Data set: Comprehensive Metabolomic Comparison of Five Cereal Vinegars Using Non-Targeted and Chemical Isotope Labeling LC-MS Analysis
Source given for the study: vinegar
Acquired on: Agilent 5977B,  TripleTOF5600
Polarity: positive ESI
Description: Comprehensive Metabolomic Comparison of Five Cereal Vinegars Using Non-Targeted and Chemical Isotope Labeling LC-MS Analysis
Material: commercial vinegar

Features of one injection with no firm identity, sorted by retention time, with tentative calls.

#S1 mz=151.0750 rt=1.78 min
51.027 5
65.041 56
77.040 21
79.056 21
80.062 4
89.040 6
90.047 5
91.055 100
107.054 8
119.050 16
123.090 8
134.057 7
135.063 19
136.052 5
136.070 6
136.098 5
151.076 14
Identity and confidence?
The ion is C9H11O2+.

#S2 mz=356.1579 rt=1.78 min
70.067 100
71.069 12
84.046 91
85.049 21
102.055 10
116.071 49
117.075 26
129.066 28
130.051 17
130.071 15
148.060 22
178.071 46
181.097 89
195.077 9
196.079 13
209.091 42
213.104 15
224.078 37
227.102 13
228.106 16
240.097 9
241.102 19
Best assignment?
Ion C14H27KN3O5+, likely [M+K]+ of C14H27N3O5; structure open. Another ion of the same compound would help confirm this. (p = 0.85).
Peak assignments: 84.046 = C4H6NO+; 102.055 = C4H8NO2+; 116.071 = C5H10NO2+; 129.066 = C5H9N2O2+; 148.060 = C5H10NO4+; 178.071 = C6H12NO5+; 181.097 = C9H13N2O2+; 195.077 = C9H11N2O3+; 224.078 = C8H15KN3O2+; 227.102 = C10H15N2O4+

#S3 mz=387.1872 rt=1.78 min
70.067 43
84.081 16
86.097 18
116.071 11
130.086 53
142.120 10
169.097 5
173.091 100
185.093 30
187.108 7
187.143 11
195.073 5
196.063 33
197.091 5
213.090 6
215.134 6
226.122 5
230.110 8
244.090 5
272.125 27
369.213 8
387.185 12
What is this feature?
Ion C16H27N4O7+, likely [M+H]+ of C16H26N4O7; structure open. (p = 0.87).
Peak assignments: 84.081 = C5H10N+; 86.097 = C5H12N+; 116.071 = C5H10NO2+; 130.086 = C6H12NO2+; 169.097 = C8H13N2O2+; 173.091 = C7H13N2O3+; 185.093 = C8H13N2O3+; 187.108 = C8H15N2O3+; 187.143 = C9H19N2O2+; 195.073 = C4H11N4O5+; 197.091 = C9H13N2O3+; 213.090 = C14H13O2+; 226.122 = C15H16NO+; 272.125 = C11H18N3O5+; 387.185 = C16H27N4O7+ (precursor)

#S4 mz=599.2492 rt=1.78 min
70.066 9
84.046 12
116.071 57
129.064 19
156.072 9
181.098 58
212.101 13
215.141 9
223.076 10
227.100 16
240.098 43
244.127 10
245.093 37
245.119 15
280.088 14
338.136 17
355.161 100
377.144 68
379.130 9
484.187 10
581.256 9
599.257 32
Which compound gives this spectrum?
By mass alone: 116.071 C5H10NO2+, 84.046 C4H6NO+, 70.066 C4H8N+. No confident formula. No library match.

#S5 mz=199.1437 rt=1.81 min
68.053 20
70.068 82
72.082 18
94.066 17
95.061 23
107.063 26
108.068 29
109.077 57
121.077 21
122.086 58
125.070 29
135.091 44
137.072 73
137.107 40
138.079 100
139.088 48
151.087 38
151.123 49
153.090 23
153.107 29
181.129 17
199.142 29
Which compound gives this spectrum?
Ion formula probably C10H19N2O2+. (p = 0.65).
Peak assignments: 72.082 = C4H10N+; 94.066 = C6H8N+; 95.061 = C5H7N2+; 109.077 = C6H9N2+; 121.077 = C7H9N2+; 125.070 = C6H9N2O+; 135.091 = C8H11N2+; 137.072 = C7H9N2O+; 137.107 = C8H13N2+; 139.088 = C7H11N2O+; 151.087 = C8H11N2O+; 151.123 = C9H15N2+; 153.090 = C9H13O2+; 199.142 = C10H19N2O2+ (precursor)

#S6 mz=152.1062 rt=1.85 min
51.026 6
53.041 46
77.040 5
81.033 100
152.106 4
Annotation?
Ion formula probably C9H14NO+. (p = 0.56).
Peak assignments: 77.040 = C6H5+; 81.033 = C5H5O+; 152.106 = C9H14NO+ (precursor)

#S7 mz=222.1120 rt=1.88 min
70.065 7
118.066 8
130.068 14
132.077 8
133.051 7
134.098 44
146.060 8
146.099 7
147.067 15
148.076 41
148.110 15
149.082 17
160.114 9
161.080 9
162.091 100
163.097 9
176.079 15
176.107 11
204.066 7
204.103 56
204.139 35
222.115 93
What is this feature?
Ion C12H16NO3+, likely [M+H]+ of C12H15NO3; structure open. (p = 0.83).
Peak assignments: 70.065 = C4H8N+; 118.066 = C8H8N+; 146.060 = C9H8NO+; 148.076 = C9H10NO+; 162.091 = C10H12NO+; 176.107 = C11H14NO+; 204.103 = C12H14NO2+; 222.115 = C12H16NO3+ (precursor)

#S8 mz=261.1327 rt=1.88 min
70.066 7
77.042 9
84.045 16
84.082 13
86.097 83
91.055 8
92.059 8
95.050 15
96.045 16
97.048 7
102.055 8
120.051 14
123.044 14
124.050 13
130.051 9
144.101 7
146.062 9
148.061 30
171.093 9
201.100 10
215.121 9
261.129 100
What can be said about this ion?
By mass alone: 102.055 C4H8NO2+, 96.045 C5H6NO+, 95.050 C6H7O+, 91.055 C7H7+, 86.097 C5H12N+, 84.045 C4H6NO+, 70.066 C4H8N+. No confident formula. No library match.

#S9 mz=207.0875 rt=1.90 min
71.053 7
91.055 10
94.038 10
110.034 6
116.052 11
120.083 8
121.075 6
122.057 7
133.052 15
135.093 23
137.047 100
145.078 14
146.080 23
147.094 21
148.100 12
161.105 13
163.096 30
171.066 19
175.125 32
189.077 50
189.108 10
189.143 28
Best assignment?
Ion formula probably C9H11N4O2+. (p = 0.57).
Peak assignments: 91.055 = C7H7+; 110.034 = C4H4N3O+; 121.075 = C7H9N2+; 135.093 = C8H11N2+; 137.047 = C5H5N4O+; 171.066 = C9H7N4+; 189.077 = C9H9N4O+
Structure candidates for C9H10N4O2 [M+H]+, most likely first: 9-[(1R,2S)-2-(hydroxymethyl)cyclopropyl]-1H-purin-6-one, O=c1[nH]cnc2c1ncn2C1CC1CO 0.13; none of these 0.87

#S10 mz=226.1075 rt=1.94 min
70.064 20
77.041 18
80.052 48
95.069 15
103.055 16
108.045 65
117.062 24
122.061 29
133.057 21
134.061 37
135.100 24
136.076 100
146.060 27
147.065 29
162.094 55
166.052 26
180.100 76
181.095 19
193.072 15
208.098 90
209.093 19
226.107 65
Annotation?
Ion C11H16NO4+, likely [M+H]+ of C11H15NO4; structure open.

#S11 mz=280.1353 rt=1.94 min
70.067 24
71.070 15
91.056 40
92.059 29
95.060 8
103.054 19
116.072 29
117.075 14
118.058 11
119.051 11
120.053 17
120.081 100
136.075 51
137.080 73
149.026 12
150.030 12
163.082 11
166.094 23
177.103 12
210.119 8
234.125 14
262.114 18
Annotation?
By mass alone: 120.081 C8H10N+, 103.054 C8H7+. No confident formula. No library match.

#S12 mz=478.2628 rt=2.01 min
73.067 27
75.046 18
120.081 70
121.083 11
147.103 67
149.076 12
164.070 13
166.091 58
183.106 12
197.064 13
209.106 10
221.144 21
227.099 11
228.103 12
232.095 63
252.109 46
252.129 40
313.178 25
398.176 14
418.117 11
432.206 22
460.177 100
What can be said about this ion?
Ion formula probably C22H40NO10+. This spectrum alone may not be enough to confirm it.

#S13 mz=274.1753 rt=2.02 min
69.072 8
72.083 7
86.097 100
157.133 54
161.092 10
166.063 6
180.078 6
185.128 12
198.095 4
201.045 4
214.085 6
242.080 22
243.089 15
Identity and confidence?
Ion formula probably C12H24N3O4+. (p = 0.59).
Peak assignments: 86.097 = C5H12N+; 157.133 = C8H17N2O+; 161.092 = C6H13N2O3+; 185.128 = C9H17N2O2+
Structure candidates for C12H23N3O4 [M+H]+, most likely first: Leu-Ala-Ala, CC(C)CC(N)C(=O)NC(C)C(=O)NC(C)C(=O)O 0.15; Ala-Ile-Ala, CCC(C)C(NC(=O)C(C)N)C(=O)NC(C)C(=O)O 0.12; Ala-Leu-Ala, CC(C)CC(NC(=O)C(C)N)C(=O)NC(C)C(=O)O 0.10; Ile-Ala-Ala, CCC(C)C(N)C(=O)NC(C)C(=O)NC(C)C(=O)O 0.09; none of these 0.54

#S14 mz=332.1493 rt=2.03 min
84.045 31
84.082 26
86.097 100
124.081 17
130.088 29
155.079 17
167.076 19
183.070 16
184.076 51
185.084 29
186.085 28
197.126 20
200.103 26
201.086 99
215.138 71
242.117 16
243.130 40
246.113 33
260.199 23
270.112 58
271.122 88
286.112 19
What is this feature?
By mass alone: 86.097 C5H12N+, 84.045 C4H6NO+. No confident formula. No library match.

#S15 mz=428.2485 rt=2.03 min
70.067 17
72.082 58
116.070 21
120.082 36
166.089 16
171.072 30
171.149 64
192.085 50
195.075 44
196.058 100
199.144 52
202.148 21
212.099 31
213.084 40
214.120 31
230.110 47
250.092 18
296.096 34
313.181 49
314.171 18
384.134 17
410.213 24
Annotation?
Ion formula probably C19H34N5O6+. (p = 0.57).
Peak assignments: 72.082 = C4H10N+; 116.070 = C5H10NO2+; 120.082 = C8H10N+; 171.149 = C9H19N2O+; 199.144 = C10H19N2O2+; 213.084 = C4H13N4O6+; 314.171 = C14H24N3O5+

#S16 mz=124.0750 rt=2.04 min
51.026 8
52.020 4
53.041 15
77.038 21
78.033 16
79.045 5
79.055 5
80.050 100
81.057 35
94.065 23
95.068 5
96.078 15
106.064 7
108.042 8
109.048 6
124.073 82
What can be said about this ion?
Mass differences fit CH2O to 94.065, C2H6O to 78.033. Tentative formulas, best first: C7H10NO+ (score 0.93, explains 48%). The first would be C7H9NO as [M+H]+. If C7H10NO+: peaks explained: 94.065 C6H8N+, 80.050 C5H6N+, 79.055 C6H7+, 78.033 C5H4N+, 77.038 C6H5+. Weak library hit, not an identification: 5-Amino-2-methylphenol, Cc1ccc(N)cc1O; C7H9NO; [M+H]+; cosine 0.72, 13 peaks.

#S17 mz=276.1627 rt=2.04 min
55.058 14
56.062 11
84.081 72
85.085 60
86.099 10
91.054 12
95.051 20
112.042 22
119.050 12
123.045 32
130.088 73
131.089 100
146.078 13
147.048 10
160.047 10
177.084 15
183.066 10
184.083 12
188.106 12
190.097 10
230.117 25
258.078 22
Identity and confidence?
The ion is C12H23N2O5+. What was isolated is the M+1 isotope of that ion.

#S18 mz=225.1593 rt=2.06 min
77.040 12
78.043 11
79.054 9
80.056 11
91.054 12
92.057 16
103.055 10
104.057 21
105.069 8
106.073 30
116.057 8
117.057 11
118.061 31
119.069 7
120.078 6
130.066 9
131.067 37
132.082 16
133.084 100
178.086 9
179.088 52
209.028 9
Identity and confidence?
Ion formula probably C12H21N2O2+. Some main peaks are unassigned, so the spectrum may be mixed.

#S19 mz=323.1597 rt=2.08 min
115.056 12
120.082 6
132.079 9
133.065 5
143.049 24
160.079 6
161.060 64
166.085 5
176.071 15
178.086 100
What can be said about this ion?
By mass alone: 120.082 C8H10N+, 115.056 C9H7+. Tentative formulas, best first: C16H23N2O5+ (score 0.38, explains 81%). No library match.

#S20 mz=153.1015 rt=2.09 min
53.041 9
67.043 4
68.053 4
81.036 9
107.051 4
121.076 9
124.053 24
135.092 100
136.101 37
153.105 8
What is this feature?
Mass differences fit H2O to 135.092. Tentative formulas, best first: C8H13N2O+ (score 0.94, explains 48%). The first would be C8H12N2O as [M+H]+. If C8H13N2O+: peaks explained: 135.092 C8H11N2+, 121.076 C7H9N2+. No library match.

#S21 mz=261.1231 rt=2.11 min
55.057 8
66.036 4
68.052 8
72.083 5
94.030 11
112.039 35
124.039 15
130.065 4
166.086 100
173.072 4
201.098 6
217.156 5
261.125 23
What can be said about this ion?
Ion formula probably C14H17N2O3+. (p = 0.60).
Peak assignments: 94.030 = C5H4NO+; 112.039 = C5H6NO2+; 124.039 = C6H6NO2+; 130.065 = C9H8N+; 166.086 = C9H12NO2+; 173.072 = C10H9N2O+; 261.125 = C14H17N2O3+ (precursor)

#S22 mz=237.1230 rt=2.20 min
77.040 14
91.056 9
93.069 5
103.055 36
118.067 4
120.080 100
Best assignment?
Tentative formulas, best first: C12H17N2O3+ (score 0.56, explains 45%). The first would be C12H16N2O3 as [M+H]+. If C12H17N2O3+: assigned ions: 120.080 C8H10N+, 103.055 C8H7+, 93.069 C7H9+. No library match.
